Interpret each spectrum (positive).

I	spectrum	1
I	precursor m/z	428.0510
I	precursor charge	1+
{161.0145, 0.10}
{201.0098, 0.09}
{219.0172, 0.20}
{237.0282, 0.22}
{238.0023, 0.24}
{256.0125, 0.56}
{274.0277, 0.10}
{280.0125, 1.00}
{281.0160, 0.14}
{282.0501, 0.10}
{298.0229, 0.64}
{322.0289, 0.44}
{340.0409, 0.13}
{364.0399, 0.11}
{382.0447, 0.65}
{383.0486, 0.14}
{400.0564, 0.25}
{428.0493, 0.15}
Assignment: Likely metal adduct ion. Estimated probability 0.63. Elutes at 0.7 min.

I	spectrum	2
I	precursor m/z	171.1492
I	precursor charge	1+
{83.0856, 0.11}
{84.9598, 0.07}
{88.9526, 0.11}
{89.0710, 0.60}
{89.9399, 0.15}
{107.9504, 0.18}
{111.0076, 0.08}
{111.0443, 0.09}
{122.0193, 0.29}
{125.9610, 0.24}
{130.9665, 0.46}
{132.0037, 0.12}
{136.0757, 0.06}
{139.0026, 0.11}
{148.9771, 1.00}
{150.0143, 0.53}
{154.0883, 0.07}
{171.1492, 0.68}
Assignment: Tentative composition C9H19N2O+. This spectrum alone may not be enough to confirm it. Some main peaks are unassigned, so the spectrum may be mixed. Elutes at 0.7 min.

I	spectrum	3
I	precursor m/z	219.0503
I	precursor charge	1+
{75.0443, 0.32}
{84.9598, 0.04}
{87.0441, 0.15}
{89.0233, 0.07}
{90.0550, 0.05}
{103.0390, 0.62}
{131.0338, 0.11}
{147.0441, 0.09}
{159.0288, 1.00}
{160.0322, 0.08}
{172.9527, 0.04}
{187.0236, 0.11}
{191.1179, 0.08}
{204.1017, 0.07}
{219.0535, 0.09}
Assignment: Ion C8H11O7+, likely [M+H]+ of C8H10O7; structure open. Estimated probability 0.76. Elutes at 0.7 min.
Assigned peaks: 75.0443 C3H7O2+; 87.0441 C4H7O2+; 89.0233 C3H5O3+; 103.0390 C4H7O3+; 131.0338 C5H7O4+ loss of C3H4O3; 159.0288 C6H7O5+ loss of C2H4O2; 187.0236 C7H7O6+ loss of CH4O

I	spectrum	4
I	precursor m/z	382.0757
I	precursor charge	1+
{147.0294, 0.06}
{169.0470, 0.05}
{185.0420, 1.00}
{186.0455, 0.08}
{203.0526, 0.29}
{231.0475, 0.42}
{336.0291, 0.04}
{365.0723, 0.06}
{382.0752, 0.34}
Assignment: Ion C14H17NNaO10+, likely [M+Na]+ of C14H17NO10; structure open. Another ion of the same compound would help confirm this. Estimated probability 0.73. Elutes at 0.8 min.
Assigned peaks: 147.0294 C5H7O5+; 169.0470 C6H10NaO4+; 185.0420 C6H10NaO5+; 203.0526 C6H12NaO6+; 231.0475 C7H12NaO7+; 382.0752 C14H17NNaO10+ (precursor)

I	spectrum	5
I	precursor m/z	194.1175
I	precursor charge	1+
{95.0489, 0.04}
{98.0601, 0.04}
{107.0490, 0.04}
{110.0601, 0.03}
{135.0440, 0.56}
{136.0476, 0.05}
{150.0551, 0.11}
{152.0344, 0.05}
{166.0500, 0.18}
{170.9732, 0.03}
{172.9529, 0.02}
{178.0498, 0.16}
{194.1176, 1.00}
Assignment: Ion C11H16NO2+, likely [M+H]+ of C11H15NO2; structure open. Estimated probability 0.71. Elutes at 0.8 min.
Assigned peaks: 95.0489 C6H7O+ loss of C5H9NO; 98.0601 C5H8NO+ loss of C6H8O; 107.0490 C7H7O+ loss of C4H9NO; 110.0601 C6H8NO+ loss of C5H8O; 135.0440 C8H7O2+ loss of C3H9N; 150.0551 C8H8NO2+ loss of C3H8; 194.1176 C11H16NO2+ (precursor)

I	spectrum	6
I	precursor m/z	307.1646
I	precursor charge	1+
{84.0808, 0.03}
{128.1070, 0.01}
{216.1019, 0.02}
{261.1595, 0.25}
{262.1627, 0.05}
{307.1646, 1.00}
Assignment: Tentative composition C16H23N2O4+. This scan alone may not settle the call. Estimated probability 0.75. Elutes at 0.7 min.
Assigned peaks: 84.0808 C5H10N+; 128.1070 C7H14NO+; 216.1019 C13H14NO2+ loss of C3H9NO2; 261.1595 C15H21N2O2+ loss of CH2O2; 307.1646 C16H23N2O4+ (precursor)

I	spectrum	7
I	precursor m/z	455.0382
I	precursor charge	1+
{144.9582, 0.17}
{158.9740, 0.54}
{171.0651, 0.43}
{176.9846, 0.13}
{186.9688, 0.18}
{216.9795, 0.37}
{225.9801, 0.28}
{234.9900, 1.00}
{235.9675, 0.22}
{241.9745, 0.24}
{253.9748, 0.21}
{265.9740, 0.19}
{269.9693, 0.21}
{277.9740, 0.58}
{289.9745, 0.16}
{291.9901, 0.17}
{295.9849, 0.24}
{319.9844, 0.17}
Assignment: Likely inorganic or metal-containing ion. Estimated probability 0.80. Elutes at 0.8 min.

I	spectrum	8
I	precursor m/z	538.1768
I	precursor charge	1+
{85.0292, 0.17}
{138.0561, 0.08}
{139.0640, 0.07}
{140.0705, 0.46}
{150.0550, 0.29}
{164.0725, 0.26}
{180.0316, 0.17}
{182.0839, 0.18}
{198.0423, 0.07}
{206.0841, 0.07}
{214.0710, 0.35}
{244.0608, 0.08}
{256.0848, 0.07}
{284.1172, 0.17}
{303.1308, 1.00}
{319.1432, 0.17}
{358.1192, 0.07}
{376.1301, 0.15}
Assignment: Ion C21H32NO15+, likely [M+H]+ of C21H31NO15; structure open. This scan alone may not settle the call. Estimated probability 0.82. Elutes at 0.7 min.
Assigned peaks: 85.0292 C4H5O2+; 140.0705 C7H10NO2+; 150.0550 C8H8NO2+; 214.0710 C9H12NO5+; 244.0608 C13H10NO4+; 303.1308 C13H21NO7+•; 319.1432 C17H21NO5+•

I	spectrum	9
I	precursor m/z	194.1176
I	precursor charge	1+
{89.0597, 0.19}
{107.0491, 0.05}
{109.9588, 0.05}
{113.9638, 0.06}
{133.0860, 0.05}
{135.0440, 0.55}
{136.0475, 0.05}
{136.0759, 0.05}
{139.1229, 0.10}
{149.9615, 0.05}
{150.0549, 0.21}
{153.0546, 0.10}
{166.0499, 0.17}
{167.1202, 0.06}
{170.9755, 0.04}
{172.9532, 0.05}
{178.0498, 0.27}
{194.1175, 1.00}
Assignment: Tentative composition C11H16NO2+. Estimated probability 0.79. Elutes at 0.6 min.
Assigned peaks: 107.0491 C7H7O+ loss of C4H9NO; 135.0440 C8H7O2+ loss of C3H9N; 136.0759 C8H10NO+ loss of C3H6O; 150.0549 C8H8NO2+ loss of C3H8; 194.1175 C11H16NO2+ (precursor)

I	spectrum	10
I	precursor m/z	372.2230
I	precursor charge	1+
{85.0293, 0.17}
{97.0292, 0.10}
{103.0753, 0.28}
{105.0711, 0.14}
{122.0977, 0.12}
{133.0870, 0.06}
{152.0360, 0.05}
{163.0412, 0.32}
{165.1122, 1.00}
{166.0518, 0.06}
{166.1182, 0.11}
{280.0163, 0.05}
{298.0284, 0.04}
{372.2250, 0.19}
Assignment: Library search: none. No confident formula. By mass alone: 97.0292 C5H5O2+, 85.0293 C4H5O2+. Elutes at 0.7 min.

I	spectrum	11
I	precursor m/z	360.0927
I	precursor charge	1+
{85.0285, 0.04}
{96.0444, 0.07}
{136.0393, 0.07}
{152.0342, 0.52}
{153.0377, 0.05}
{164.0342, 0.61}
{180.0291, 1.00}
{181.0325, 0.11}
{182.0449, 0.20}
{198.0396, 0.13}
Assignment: [M+H]+ of C14H17NO10; a weak lead is TRIBOA-glucoside, O=C1C(OC2OC(CO)C(O)C(O)C2O)Oc2cc(O)ccc2N1O or something close to it. Estimated probability 0.54. Elutes at 0.8 min.
Assigned peaks: 85.0285 C4H5O2+; 96.0444 C5H6NO+; 136.0393 C7H6NO2+; 152.0342 C7H6NO3+; 164.0342 C8H6NO3+; 180.0291 C8H6NO4+; 182.0449 C8H8NO4+; 198.0396 C8H8NO5+
Structure candidates for C14H17NO10 [M+H]+, most likely first: TRIBOA-glucoside, O=C1C(OC2OC(CO)C(O)C(O)C2O)Oc2cc(O)ccc2N1O (54%); something else (46%)

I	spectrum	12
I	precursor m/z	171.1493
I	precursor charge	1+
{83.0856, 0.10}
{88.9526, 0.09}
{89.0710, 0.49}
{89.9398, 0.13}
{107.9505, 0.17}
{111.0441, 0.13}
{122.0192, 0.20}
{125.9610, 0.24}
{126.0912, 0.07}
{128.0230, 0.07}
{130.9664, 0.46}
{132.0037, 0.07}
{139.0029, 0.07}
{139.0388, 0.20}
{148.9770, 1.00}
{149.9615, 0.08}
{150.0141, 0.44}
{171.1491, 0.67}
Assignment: Tentative composition C9H19N2O+. Some main peaks are unassigned, so the spectrum may be mixed. Elutes at 0.6 min.

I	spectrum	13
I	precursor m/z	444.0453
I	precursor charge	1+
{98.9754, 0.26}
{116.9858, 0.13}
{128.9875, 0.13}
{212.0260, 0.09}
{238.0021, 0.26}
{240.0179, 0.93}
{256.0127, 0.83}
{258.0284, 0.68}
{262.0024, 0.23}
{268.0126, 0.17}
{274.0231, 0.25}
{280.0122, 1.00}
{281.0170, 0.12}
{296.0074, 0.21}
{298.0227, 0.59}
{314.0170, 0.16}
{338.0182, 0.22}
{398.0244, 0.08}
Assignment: Likely metal adduct ion. Estimated probability 0.55. Elutes at 0.8 min.

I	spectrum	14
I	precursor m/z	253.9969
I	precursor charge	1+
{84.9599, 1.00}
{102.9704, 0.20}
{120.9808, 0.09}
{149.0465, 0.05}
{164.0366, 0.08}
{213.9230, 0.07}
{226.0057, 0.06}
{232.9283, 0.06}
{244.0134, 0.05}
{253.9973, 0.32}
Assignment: Likely metal adduct ion. This scan alone may not settle the call. Estimated probability 0.84. Elutes at 0.8 min.

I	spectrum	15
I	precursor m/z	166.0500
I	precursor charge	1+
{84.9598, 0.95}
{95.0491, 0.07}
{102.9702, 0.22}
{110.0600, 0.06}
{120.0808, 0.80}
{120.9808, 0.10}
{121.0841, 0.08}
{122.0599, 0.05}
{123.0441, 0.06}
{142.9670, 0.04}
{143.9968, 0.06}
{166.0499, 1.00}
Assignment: Tentative composition C8H8NO3+. May be an in-source fragment. Some main peaks are unassigned, so the spectrum may be mixed. Elutes at 0.6 min.

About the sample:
Species: Zea mays with Bacillus subtilis
Mass spectrometer: Q-Exactive
Preparation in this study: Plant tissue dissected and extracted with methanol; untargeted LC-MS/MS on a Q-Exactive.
Extract: methanol
Material: corn plant tissue
Treatment: Bacillus subtilis inoculation
Title: Corn-Bacillus Interaction V
Repository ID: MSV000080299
